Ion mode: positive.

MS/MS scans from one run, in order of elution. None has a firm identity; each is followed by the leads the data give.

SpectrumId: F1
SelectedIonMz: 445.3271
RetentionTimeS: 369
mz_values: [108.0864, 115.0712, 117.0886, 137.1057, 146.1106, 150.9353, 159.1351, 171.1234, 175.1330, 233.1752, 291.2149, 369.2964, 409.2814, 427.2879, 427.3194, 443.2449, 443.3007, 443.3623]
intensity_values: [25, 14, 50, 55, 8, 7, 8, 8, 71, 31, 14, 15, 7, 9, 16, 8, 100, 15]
Fragments with one fitting formula: 171.1234 C7H15N4O+.

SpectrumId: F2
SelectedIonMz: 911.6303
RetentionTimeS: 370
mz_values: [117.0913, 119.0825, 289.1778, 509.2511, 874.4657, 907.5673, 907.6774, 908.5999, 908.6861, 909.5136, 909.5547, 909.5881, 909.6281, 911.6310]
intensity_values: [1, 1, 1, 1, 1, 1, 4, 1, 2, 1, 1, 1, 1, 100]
Best ion formula, uncertain: C45H92NaO16+. Another ion of the same compound would help confirm this.

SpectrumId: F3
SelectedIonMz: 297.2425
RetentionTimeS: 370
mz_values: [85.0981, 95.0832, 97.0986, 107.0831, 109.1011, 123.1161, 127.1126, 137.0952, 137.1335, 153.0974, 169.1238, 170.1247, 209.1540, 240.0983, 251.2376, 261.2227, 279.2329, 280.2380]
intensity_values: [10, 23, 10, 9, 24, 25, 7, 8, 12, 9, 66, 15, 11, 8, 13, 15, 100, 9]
The ion is C18H33O3+. A better scan would help confirm this.

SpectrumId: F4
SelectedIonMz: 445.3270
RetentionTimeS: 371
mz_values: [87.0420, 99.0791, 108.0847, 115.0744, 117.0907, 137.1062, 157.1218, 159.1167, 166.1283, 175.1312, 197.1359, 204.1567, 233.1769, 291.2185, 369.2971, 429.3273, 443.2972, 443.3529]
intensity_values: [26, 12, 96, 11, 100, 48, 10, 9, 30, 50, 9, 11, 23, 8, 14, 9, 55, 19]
Fragments with one fitting formula: 159.1167 C12H15+, 117.0907 C6H13O2+.

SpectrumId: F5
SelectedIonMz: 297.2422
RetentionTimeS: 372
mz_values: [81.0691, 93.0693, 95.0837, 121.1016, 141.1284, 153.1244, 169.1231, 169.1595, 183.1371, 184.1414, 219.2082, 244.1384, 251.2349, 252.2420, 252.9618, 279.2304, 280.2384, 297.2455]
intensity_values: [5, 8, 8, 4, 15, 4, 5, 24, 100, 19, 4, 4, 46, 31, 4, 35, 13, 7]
The ion is C18H33O3+. A better scan would help confirm this. (p = 0.97).
Peak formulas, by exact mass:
  81.0691 C6H9+
  93.0693 C7H9+
  183.1371 C11H19O2+
  279.2304 C18H31O2+ (loss of H2O)

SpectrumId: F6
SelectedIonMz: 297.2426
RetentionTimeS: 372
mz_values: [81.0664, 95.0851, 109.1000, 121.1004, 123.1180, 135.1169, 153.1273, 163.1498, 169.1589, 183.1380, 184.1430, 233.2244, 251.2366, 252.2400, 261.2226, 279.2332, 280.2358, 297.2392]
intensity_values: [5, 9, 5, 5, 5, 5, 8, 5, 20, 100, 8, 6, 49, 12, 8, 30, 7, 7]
Ion C18H33O3+, likely [M+H]+ of C18H32O3; structure open. (p = 0.83).
Peak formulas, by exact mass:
  95.0851 C7H11+
  109.1000 C8H13+
  121.1004 C9H13+
  135.1169 C10H15+
  153.1273 C10H17O+
  169.1589 C11H21O+
  183.1380 C11H19O2+
  251.2366 C17H31O+ (loss of CH2O2)
  297.2392 C18H33O3+ precursor

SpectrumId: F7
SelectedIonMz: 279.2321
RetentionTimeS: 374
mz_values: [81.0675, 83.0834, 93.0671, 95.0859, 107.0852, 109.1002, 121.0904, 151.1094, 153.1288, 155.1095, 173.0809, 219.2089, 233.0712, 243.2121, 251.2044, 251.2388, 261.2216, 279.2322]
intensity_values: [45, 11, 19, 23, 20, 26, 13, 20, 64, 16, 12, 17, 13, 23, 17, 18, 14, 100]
The ion is C18H31O2+.

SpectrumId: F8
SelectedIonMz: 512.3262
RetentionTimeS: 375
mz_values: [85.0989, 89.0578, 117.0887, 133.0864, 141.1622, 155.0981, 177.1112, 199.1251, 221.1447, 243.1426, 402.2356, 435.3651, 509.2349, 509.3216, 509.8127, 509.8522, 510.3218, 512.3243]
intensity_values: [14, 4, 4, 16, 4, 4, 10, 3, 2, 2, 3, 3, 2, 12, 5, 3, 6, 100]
Fragments with one fitting formula: 133.0864 C6H13O3+.

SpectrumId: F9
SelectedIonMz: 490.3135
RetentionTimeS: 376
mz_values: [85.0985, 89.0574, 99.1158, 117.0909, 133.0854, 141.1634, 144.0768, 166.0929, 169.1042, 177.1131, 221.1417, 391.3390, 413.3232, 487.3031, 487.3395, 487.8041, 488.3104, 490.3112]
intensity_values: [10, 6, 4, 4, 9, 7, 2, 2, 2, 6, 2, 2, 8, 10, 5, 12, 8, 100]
Fragments with one fitting formula: 141.1634 C10H21+, 117.0909 C6H13O2+.

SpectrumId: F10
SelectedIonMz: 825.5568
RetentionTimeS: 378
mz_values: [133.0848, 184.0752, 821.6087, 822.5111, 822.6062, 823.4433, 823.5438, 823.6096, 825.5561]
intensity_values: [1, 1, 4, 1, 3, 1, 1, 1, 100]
Best ion formula, uncertain: C40H82NaO15+. Another ion of the same compound would help confirm this.

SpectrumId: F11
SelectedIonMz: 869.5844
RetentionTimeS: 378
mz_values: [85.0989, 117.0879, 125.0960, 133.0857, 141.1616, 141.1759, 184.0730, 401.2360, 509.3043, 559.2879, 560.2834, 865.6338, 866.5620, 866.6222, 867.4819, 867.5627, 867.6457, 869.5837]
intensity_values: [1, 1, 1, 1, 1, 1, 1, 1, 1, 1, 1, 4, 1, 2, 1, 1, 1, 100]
Best ion formula, uncertain: C42H86NaO16+. Another ion of the same compound would help confirm this.

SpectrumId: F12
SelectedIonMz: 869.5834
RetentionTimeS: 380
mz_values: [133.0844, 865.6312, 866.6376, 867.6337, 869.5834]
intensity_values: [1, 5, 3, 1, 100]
Best ion formula, uncertain: C42H86NaO16+. Another ion of the same compound would help confirm this.

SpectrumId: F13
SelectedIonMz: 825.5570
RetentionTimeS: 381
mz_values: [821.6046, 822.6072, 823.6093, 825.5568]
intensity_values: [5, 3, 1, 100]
Best ion formula, uncertain: C40H82NaO15+. Another ion of the same compound would help confirm this.

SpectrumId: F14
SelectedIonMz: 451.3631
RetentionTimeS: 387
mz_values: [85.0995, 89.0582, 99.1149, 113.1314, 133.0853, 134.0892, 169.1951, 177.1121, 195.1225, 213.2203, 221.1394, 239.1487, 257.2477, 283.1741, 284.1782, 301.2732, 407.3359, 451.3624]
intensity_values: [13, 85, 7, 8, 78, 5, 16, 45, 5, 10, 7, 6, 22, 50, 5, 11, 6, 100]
Ion C24H51O7+, likely [M+H]+ of C24H50O7; structure open. Likely class: Organooxygen compounds. (p = 0.99).
Candidates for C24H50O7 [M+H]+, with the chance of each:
  0.46 Hexaethylene glycol monododecyl ether, CCCCCCCCCCCCOCCOCCOCCOCCOCCOCCO
  0.54 something else
Peak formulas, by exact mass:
  113.1314 C8H17+
  169.1951 C12H25+
  195.1225 C8H19O5+
  213.2203 C14H29O+
  239.1487 C10H23O6+
  257.2477 C16H33O2+
  283.1741 C12H27O7+
  301.2732 C18H37O3+
  407.3359 C22H47O6+ (loss of C2H4O)
  451.3624 C24H51O7+ precursor

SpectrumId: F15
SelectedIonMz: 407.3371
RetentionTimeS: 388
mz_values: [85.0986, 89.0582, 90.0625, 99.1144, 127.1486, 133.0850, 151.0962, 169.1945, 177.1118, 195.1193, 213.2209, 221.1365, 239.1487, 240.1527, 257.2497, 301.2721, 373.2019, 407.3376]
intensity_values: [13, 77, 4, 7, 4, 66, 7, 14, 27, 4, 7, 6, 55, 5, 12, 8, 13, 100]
The ion is C22H47O6+. A better scan would help confirm this. (p = 0.96).
Peak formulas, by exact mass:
  127.1486 C9H19+
  151.0962 C6H15O4+
  169.1945 C12H25+
  213.2209 C14H29O+
  239.1487 C10H23O6+
  301.2721 C18H37O3+
  407.3376 C22H47O6+ precursor

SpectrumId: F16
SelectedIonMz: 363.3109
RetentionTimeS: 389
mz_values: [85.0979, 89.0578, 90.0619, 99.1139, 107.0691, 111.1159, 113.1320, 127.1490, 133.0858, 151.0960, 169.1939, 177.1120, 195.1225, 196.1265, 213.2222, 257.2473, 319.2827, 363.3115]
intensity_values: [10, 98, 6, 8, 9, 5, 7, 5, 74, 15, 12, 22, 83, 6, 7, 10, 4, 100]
The ion is C20H43O5+. Likely class: Organooxygen compounds. (p = 1.00).
Peak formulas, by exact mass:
  107.0691 C4H11O3+
  111.1159 C8H15+
  113.1320 C8H17+
  151.0960 C6H15O4+
  169.1939 C12H25+
  195.1225 C8H19O5+
  257.2473 C16H33O2+
  319.2827 C18H39O4+ (loss of C2H4O)
  363.3115 C20H43O5+ precursor

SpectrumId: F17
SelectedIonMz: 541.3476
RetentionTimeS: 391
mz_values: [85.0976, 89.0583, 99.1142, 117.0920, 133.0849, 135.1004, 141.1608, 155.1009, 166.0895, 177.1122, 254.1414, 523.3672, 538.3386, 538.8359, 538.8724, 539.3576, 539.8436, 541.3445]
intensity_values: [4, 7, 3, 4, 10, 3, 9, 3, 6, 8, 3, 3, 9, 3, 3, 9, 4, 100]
No confident match or formula.

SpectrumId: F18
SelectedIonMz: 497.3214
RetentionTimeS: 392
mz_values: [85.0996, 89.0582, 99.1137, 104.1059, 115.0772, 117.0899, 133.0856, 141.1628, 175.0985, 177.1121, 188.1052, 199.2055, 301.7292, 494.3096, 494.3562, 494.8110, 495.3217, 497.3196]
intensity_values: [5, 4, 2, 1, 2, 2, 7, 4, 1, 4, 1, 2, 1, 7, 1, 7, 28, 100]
Fragments with one fitting formula: 141.1628 C10H21+, 133.0856 C6H13O3+.

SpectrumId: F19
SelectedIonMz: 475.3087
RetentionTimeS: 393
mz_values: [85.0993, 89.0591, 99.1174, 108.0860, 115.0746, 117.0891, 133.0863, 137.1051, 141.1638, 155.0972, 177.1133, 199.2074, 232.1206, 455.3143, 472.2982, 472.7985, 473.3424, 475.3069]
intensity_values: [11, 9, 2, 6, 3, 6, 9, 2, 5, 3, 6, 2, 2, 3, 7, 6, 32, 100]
Fragments with one fitting formula: 141.1638 C10H21+, 133.0863 C6H13O3+, 89.0591 C4H9O2+.

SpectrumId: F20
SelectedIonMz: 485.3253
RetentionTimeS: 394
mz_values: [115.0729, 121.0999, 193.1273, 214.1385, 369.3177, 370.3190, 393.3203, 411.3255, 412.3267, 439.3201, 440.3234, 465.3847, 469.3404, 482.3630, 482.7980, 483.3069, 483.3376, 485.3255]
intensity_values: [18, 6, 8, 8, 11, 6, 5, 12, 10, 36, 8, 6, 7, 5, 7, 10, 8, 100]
The ion is C30H45O5+.

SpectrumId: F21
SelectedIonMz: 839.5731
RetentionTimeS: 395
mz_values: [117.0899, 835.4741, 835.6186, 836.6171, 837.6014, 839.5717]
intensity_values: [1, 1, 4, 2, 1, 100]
Best ion formula, uncertain: C41H84NaO15+. Another ion of the same compound would help confirm this.

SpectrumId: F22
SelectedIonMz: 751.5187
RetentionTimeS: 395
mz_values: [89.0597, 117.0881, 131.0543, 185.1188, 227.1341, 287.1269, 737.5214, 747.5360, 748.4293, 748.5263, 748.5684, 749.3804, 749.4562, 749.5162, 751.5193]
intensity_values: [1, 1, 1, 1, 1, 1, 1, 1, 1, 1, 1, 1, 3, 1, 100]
Best ion formula, uncertain: C37H76NaO13+. Another ion of the same compound would help confirm this.

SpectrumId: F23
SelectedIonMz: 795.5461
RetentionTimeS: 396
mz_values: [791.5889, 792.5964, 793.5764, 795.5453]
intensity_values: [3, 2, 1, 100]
Best ion formula, uncertain: C39H80NaO14+. Another ion of the same compound would help confirm this.

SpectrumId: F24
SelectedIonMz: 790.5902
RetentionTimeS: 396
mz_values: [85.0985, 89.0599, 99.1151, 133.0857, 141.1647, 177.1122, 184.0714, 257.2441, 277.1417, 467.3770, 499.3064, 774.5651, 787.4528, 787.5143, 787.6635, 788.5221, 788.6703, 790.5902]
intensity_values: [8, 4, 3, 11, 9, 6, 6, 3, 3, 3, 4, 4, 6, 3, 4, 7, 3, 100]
Fragments with one fitting formula: 133.0857 C6H13O3+, 89.0599 C4H9O2+.

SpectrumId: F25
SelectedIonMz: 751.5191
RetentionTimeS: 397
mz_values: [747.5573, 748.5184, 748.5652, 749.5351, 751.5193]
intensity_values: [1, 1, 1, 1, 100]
The ion is C37H76NaO13+. Another ion of the same compound would help confirm this.
